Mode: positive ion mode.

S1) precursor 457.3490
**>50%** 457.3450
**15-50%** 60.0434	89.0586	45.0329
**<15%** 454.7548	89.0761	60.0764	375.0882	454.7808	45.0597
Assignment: Tentative composition C24H50NaO6+. This scan alone may not settle the call. (p = 0.69). Retention 449 s.
Ranked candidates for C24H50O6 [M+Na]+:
0.22 CCCCCCCCCCCCCCOCCOCCOCCOCCOCCO
0.78 none of these
Assigned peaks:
m/z 45.0329 C2H5O+
m/z 457.3450 precursor

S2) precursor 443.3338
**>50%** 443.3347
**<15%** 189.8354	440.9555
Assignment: Tentative composition C23H48NaO6+. This scan alone may not settle the call. Retention 449 s.

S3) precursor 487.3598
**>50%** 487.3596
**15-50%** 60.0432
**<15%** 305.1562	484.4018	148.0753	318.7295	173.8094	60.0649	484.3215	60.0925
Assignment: Tentative composition C25H52NaO7+. This scan alone may not settle the call. Retention 449 s.

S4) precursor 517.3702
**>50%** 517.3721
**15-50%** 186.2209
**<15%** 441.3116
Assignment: Tentative composition C26H54NaO8+. This scan alone may not settle the call. Retention 458 s.

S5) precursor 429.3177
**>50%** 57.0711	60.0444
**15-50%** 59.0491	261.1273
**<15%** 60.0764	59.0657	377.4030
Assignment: Tentative composition C22H46NaO6+. This scan alone may not settle the call. Retention 462 s.

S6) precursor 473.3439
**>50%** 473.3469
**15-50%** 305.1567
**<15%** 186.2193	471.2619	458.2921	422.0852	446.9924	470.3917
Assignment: Tentatively Hexaethylene glycol monododecyl ether, CCCCCCCCCCCCOCCOCCOCCOCCOCCOCCO or a related isomer (C24H50O7, [M+Na]+). (p = 0.57). Retention 464 s.
Ranked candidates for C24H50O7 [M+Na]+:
0.57 Hexaethylene glycol monododecyl ether, CCCCCCCCCCCCOCCOCCOCCOCCOCCOCCO
0.43 none of these
Assigned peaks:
m/z 305.1567 C12H26NaO7+
m/z 473.3469 precursor

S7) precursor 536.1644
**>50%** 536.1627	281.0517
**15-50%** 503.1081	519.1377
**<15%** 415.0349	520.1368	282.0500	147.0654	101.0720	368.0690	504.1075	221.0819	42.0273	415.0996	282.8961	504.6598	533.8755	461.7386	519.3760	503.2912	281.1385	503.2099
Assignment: Reads as siloxane background ion. (p = 0.95). Retention 464 s.

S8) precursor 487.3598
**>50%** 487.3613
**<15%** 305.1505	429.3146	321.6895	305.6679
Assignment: Tentative composition C25H52NaO7+. This scan alone may not settle the call. Retention 475 s.

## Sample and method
Species: Thapsia garganica
Preparation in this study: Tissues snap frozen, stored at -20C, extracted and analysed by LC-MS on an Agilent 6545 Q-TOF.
Dataset: Thapsia Chemical Defense
Repository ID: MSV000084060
